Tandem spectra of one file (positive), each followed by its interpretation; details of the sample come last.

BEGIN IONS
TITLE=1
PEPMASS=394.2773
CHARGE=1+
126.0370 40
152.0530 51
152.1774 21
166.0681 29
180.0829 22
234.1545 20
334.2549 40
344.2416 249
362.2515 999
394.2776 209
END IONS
Losses from the precursor: CH4O to 362.2515. Candidate ion formulas, none certain: C23H40NO2S+ 0.28. RT 14.0 min.

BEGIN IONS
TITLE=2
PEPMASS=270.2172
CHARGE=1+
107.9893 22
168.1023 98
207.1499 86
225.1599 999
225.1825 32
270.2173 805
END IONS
Tentative composition C14H28N3O2+. RT 14.0 min.
Assigned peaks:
- 168.1023 = C9H14NO2+ loss of C5H14N2
- 207.1499 = C12H19N2O+ loss of C2H9NO
- 225.1599 = C12H21N2O2+ loss of C2H7N
- 270.2173 = precursor

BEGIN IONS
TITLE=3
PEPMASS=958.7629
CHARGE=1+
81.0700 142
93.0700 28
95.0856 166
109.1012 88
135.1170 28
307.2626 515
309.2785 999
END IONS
Fragments with one fitting formula: 109.1012 C8H13+, 95.0856 C7H11+, 81.0700 C6H9+. RT 14.0 min.

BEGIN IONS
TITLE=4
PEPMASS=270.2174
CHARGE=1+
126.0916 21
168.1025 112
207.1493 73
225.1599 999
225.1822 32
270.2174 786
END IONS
Ion C14H28N3O2+, likely [M+H]+ of C14H27N3O2; structure open. RT 14.2 min.
Assigned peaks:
- 168.1025 = C9H14NO2+ loss of C5H14N2
- 207.1493 = C12H19N2O+ loss of C2H9NO
- 225.1599 = C12H21N2O2+ loss of C2H7N
- 270.2174 = precursor

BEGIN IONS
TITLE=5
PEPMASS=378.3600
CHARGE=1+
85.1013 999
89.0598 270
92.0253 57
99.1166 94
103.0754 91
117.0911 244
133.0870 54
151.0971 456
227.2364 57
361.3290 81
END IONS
[M+NH4]+ of C21H44O4; a weak lead is 1-[1-(1-dodecoxypropan-2-yloxy)propan-2-yloxy]propan-2-ol, CCCCCCCCCCCCOCC(C)OCC(C)OCC(C)O or something close to it. Likely class: Organooxygen compounds. RT 14.2 min.
Chance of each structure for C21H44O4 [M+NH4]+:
- 1-[1-(1-dodecoxypropan-2-yloxy)propan-2-yloxy]propan-2-ol, CCCCCCCCCCCCOCC(C)OCC(C)OCC(C)O 0.55
- 2-[2-(2-pentadecoxyethoxy)ethoxy]ethanol, CCCCCCCCCCCCCCCOCCOCCOCCO 0.05
- 2-[2-(2-dodecoxypropoxy)propoxy]propan-1-ol, CCCCCCCCCCCCOC(C)COC(C)COC(C)CO 0.03
- none of these 0.37
Assigned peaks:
- 85.1013 = C6H13+
- 99.1166 = C7H15+
- 103.0754 = C5H11O2+
- 117.0911 = C6H13O2+
- 151.0971 = C6H15O4+

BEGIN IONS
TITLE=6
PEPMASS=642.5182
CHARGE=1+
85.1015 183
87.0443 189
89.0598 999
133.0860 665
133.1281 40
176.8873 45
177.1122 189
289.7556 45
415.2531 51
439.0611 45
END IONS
Ion C33H72NO10+, likely [M+NH4]+ of C33H68O10; structure open. RT 14.3 min.
Chance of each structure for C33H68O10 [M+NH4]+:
- CCCCCCCCCCCCCCCOCCOCCOCCOCCOCCOCCOCCOCCOCCO 0.46
- CCCCCCCCCCCCCC(C)OCCOCCOCCOCCOCCOCCOCCOCCOCCO (in silico) 0.03
- none of these 0.51
Assigned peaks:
- 85.1015 = C6H13+
- 87.0443 = C4H7O2+
- 89.0598 = C4H9O2+
- 133.0860 = C6H13O3+
- 177.1122 = C8H17O4+
- 415.2531 = C18H39O10+

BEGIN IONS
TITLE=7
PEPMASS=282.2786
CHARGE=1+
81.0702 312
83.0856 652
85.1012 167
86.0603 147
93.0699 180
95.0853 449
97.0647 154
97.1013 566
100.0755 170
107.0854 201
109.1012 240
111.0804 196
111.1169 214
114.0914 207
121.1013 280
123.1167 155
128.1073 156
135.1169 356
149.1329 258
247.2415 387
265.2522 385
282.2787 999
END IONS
Tentatively the lipid FA 18:1 amide (C18H35NO, [M+H]+). RT 14.4 min.
Assigned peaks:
- 81.0702 = C6H9+
- 83.0856 = C6H11+ loss of C12H25NO
- 85.1012 = C6H13+ loss of C12H23NO
- 86.0603 = C4H8NO+ loss of C14H28
- 93.0699 = C7H9+ loss of C11H27NO
- 95.0853 = C7H11+ loss of C11H25NO
- 97.0647 = C6H9O+ loss of C12H27N
- 97.1013 = C7H13+ loss of C11H23NO
- 100.0755 = C5H10NO+ loss of C13H26
- 107.0854 = C8H11+ loss of C10H25NO
- 109.1012 = C8H13+ loss of C10H23NO
- 111.0804 = C7H11O+ loss of C11H25N
- 111.1169 = C8H15+ loss of C10H21NO
- 114.0914 = C6H12NO+ loss of C12H24
- 121.1013 = C9H13+ loss of C9H23NO
- 123.1167 = C9H15+ loss of C9H21NO
- 128.1073 = C7H14NO+ loss of C11H22
- 135.1169 = C10H15+ loss of C8H21NO
- 149.1329 = C11H17+ loss of C7H19NO
- 247.2415 = C18H31+ loss of H2O + NH3
- 265.2522 = C18H33O+ loss of NH3
- 282.2787 = precursor

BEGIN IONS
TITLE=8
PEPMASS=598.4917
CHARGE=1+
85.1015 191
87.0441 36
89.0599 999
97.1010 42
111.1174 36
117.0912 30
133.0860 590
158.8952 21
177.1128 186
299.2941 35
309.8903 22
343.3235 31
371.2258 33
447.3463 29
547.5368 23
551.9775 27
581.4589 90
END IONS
[M+NH4]+ of C31H64O9; a weak lead is CCCCCCCCCCCCCCCOCCOCCOCCOCCOCCOCCOCCOCCO or something close to it. Likely class: Organooxygen compounds. RT 14.4 min.
Chance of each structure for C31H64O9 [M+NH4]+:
- CCCCCCCCCCCCCCCOCCOCCOCCOCCOCCOCCOCCOCCO 0.68
- none of these 0.32
Assigned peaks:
- 85.1015 = C6H13+
- 97.1010 = C7H13+

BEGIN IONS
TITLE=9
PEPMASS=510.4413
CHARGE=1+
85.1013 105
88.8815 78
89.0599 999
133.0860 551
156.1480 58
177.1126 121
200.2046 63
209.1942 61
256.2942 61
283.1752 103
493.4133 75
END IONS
Fragments with one fitting formula: 89.0599 C4H9O2+, 85.1013 C6H13+. RT 14.4 min.

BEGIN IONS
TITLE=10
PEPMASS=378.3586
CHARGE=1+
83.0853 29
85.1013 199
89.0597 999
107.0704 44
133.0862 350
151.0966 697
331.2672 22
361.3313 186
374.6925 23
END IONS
[M+NH4]+ of C21H44O4; a weak lead is 2-[2-(2-pentadecoxyethoxy)ethoxy]ethanol, CCCCCCCCCCCCCCCOCCOCCOCCO or something close to it. Likely class: Organooxygen compounds. RT 14.4 min.
Chance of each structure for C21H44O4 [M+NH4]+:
- 2-[2-(2-pentadecoxyethoxy)ethoxy]ethanol, CCCCCCCCCCCCCCCOCCOCCOCCO 0.66
- none of these 0.34
Assigned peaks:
- 85.1013 = C6H13+
- 107.0704 = C4H11O3+
- 151.0966 = C6H15O4+
- 361.3313 = C21H45O4+ loss of NH3

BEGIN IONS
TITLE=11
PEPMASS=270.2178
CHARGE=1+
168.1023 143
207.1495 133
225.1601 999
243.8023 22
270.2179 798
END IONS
Ion C14H28N3O2+, likely [M+H]+ of C14H27N3O2; structure open. RT 14.4 min.
Assigned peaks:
- 168.1023 = C9H14NO2+ loss of C5H14N2
- 207.1495 = C12H19N2O+ loss of C2H9NO
- 225.1601 = C12H21N2O2+ loss of C2H7N
- 270.2179 = precursor

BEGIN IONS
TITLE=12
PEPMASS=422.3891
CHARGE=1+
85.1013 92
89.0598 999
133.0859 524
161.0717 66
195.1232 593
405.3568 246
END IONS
Fragments with one fitting formula: 89.0598 C4H9O2+, 85.1013 C6H13+. RT 14.4 min.

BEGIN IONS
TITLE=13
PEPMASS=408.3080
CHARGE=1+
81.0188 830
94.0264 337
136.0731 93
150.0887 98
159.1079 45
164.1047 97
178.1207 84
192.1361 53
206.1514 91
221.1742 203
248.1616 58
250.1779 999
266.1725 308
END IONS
Candidate ion formulas, none certain: C22H43NNaO4+ 0.08. RT 14.5 min.

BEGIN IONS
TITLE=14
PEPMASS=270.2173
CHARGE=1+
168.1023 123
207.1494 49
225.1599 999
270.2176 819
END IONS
Ion C14H28N3O2+, likely [M+H]+ of C14H27N3O2; structure open. RT 14.5 min.
Assigned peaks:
- 168.1023 = C9H14NO2+ loss of C5H14N2
- 207.1494 = C12H19N2O+ loss of C2H9NO
- 225.1599 = C12H21N2O2+ loss of C2H7N
- 270.2176 = precursor

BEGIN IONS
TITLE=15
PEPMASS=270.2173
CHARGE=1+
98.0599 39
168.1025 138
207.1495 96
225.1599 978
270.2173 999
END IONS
Ion C14H28N3O2+, likely [M+H]+ of C14H27N3O2; structure open. RT 14.7 min.
Assigned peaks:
- 168.1025 = C9H14NO2+ loss of C5H14N2
- 207.1495 = C12H19N2O+ loss of C2H9NO
- 225.1599 = C12H21N2O2+ loss of C2H7N
- 270.2173 = precursor

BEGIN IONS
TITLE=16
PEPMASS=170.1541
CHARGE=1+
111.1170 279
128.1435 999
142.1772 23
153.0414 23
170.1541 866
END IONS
Ion C10H20NO+, likely [M+H]+ of C10H19NO; structure open. RT 14.8 min.
Assigned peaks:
- 111.1170 = C8H15+ loss of C2H5NO
- 128.1435 = C8H18N+ loss of C2H2O
- 170.1541 = precursor

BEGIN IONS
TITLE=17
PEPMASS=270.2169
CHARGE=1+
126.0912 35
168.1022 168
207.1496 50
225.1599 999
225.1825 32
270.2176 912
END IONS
Ion C14H28N3O2+, likely [M+H]+ of C14H27N3O2; structure open. RT 14.9 min.
Assigned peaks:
- 168.1022 = C9H14NO2+ loss of C5H14N2
- 207.1496 = C12H19N2O+ loss of C2H9NO
- 225.1599 = C12H21N2O2+ loss of C2H7N
- 270.2176 = precursor

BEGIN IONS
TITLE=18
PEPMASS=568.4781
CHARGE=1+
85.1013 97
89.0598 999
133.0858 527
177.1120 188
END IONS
[M+NH4]+ of C30H62O8; a weak lead is CCCCCCCCCCCCCCCCOCCOCCOCCOCCOCCOCCOCCO or something close to it. Likely class: Organooxygen compounds. RT 15.0 min.
Chance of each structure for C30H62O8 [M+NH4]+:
- CCCCCCCCCCCCCCCCOCCOCCOCCOCCOCCOCCOCCO 0.51
- none of these 0.49
Assigned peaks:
- 85.1013 = C6H13+

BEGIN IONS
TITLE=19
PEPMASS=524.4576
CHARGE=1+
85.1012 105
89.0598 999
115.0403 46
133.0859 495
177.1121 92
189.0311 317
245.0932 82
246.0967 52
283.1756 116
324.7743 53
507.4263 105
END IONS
Fragments with one fitting formula: 89.0598 C4H9O2+, 85.1012 C6H13+. RT 15.0 min.

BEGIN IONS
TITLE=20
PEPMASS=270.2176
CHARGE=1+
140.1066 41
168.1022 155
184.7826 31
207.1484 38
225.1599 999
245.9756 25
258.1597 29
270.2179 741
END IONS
Ion C14H28N3O2+, likely [M+H]+ of C14H27N3O2; structure open. RT 15.0 min.
Assigned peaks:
- 140.1066 = C8H14NO+ loss of C6H14N2O
- 168.1022 = C9H14NO2+ loss of C5H14N2
- 225.1599 = C12H21N2O2+ loss of C2H7N
- 270.2179 = precursor

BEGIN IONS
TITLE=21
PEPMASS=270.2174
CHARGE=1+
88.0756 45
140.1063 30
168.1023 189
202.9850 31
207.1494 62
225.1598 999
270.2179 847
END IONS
Ion C14H28N3O2+, likely [M+H]+ of C14H27N3O2; structure open. RT 15.1 min.
Assigned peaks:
- 88.0756 = C4H10NO+ loss of C10H18N2O
- 168.1023 = C9H14NO2+ loss of C5H14N2
- 207.1494 = C12H19N2O+ loss of C2H9NO
- 225.1598 = C12H21N2O2+ loss of C2H7N
- 270.2179 = precursor

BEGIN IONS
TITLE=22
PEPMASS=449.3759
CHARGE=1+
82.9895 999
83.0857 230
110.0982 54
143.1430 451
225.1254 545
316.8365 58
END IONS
Fragments with one fitting formula: 83.0857 C6H11+. Candidate ion formulas, none certain: C25H54O4P+ 0.15. RT 15.1 min.
